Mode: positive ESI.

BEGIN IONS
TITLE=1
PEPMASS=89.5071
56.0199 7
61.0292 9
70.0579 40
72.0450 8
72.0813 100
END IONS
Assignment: Unassigned. RT = 8.0 min

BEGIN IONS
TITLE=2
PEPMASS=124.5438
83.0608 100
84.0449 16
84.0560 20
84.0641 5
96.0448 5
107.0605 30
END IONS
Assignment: No annotation. RT = 8.0 min

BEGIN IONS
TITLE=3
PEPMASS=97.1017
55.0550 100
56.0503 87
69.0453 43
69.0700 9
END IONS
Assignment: Composition C7H13+; not identified further. A better scan would help confirm this. RT = 8.0 min

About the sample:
MS platform: Q Exactive Plus
Method: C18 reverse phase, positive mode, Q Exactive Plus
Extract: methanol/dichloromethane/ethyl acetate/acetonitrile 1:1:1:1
Material: backyard soil
State: OK
Setting: city: Norman
Dataset: Universtiy of Oklahoma USA soils 2019
Keywords: soil, citizen science
Repository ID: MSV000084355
